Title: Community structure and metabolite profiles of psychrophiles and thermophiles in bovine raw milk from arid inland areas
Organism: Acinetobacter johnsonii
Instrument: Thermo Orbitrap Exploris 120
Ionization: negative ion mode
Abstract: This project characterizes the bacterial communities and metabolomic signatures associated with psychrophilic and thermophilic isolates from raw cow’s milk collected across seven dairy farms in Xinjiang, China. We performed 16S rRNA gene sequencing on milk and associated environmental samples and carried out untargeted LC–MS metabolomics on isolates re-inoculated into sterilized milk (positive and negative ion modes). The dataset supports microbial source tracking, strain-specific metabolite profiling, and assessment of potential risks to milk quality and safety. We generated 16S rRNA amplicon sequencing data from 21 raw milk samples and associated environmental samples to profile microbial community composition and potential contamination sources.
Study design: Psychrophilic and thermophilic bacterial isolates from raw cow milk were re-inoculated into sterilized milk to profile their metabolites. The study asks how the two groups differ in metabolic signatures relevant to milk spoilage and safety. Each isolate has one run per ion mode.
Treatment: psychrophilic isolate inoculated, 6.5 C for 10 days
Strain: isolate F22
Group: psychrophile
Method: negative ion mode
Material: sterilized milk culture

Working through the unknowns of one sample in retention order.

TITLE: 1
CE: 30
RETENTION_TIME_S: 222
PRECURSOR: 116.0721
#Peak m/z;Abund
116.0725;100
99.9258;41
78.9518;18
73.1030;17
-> Ion formula C5H10NO2-; adduct and structure open.

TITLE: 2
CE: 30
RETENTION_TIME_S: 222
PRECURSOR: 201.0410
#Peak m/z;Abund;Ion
201.0409;100;C8H9O6- (precursor)
111.9284;18;
111.0093;57;C5H3O3- (loss of C3H6O3)
98.1317;19;
-> Ion C8H9O6-, likely [M-H]- of C8H10O6; structure open.
Chance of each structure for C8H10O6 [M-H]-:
- ethyl 5-(dioxiran-3-yl)-3,5-dioxopentanoate, CCOC(=O)CC(=O)CC(=O)C1OO1 18%
- Ethyl aconitate, CCOC(=O)C=C(CC(=O)O)C(=O)O 8%
- other 74%

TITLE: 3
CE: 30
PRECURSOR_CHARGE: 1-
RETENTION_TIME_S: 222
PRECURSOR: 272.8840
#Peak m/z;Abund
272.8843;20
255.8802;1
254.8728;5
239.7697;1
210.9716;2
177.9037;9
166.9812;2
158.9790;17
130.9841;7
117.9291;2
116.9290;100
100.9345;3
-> Reads as inorganic or metal-containing ion.

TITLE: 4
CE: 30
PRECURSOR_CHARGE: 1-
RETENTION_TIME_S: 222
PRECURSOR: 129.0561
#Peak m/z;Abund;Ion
129.0565;66;C6H9O3- (precursor)
59.0143;100;C2H3O2- (loss of C4H6O)
52.9441;29;
-> Ion formula C6H9O3-; adduct and structure open. A better scan would help confirm this.

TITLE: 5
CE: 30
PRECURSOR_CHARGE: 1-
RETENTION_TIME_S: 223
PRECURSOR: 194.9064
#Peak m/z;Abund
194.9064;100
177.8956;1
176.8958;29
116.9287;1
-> Reads as inorganic or metal-containing ion.

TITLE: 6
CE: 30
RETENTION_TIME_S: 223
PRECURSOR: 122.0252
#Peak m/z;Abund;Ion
122.0252;100;C6H4NO2- (precursor)
96.9478;12;
94.0304;16;C5H4NO- (loss of CO)
68.9991;12;C3HO2- (loss of C3H3N)
-> Ion C6H4NO2-, likely [M-H]- of C6H5NO2; structure open.
Chance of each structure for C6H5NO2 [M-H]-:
- 5-iminocyclohex-3-ene-1,2-dione, N=C1C=CC(=O)C(=O)C1 18%
- 1,4-oxazepine-2-carbaldehyde, O=CC1=CN=CC=CO1 5%
- 2-methylpyridine-3,4-dione, CC1=NC=CC(=O)C1=O 3%
- other 74%

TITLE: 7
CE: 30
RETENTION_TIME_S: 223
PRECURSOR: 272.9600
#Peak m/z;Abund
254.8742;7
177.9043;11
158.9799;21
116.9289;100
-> Reads as inorganic or metal-containing ion. The spectrum may be mixed.

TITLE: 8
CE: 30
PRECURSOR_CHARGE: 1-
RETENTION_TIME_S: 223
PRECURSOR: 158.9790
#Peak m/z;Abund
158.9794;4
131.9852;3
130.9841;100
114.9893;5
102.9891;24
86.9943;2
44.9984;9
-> Probably not a sample metabolite as such: magnesium adduct ion, MgC3H3O6-.

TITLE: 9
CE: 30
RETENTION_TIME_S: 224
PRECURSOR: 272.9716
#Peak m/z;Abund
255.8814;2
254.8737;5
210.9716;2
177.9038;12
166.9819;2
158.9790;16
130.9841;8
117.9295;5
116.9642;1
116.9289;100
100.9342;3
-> Reads as inorganic or metal-containing ion. The spectrum may be mixed.

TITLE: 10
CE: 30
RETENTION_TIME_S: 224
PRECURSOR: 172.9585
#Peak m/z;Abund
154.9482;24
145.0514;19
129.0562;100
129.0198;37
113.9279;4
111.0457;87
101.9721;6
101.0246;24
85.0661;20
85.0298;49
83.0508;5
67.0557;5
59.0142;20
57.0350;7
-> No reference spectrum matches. No formula scored well. The spectrum may be mixed.

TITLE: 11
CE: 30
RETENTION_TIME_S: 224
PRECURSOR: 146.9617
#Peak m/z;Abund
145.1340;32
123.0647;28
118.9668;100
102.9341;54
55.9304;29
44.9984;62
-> Reads as inorganic or metal-containing ion. A better scan would help confirm this.

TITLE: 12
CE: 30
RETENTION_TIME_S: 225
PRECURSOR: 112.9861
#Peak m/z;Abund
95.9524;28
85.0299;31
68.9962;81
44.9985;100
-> Ion formula C2F3O2-; adduct and structure open. Some main peaks are unassigned, so the spectrum may be mixed.

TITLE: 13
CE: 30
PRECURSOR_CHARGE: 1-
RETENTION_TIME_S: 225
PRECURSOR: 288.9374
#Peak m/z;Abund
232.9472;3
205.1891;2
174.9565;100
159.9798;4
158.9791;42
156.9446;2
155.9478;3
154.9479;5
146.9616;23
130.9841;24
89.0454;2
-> Reads as inorganic or metal-containing ion.

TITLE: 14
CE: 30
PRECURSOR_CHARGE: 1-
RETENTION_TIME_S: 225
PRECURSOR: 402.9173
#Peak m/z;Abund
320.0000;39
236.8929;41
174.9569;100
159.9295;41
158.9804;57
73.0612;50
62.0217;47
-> Reads as inorganic or metal-containing ion.

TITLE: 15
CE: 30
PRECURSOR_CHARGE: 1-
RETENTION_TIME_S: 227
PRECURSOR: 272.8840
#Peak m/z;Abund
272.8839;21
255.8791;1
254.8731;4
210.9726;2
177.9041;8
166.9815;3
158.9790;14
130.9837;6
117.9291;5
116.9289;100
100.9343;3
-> Reads as inorganic or metal-containing ion.

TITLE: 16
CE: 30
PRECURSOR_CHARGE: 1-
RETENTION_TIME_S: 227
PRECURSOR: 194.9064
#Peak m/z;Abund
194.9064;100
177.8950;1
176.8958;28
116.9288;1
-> Reads as inorganic or metal-containing ion.

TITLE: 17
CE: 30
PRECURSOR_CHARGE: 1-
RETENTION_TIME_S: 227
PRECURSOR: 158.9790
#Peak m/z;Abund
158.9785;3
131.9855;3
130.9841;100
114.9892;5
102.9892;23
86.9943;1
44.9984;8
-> Probably not a sample metabolite as such: magnesium adduct ion, MgC3H3O6-.

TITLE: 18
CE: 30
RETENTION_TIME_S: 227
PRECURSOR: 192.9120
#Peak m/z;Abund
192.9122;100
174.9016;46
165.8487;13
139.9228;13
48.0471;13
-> Reads as inorganic or metal-containing ion.

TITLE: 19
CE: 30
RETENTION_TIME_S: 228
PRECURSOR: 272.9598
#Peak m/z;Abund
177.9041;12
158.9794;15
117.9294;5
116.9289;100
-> Reads as inorganic or metal-containing ion. The spectrum may be mixed.
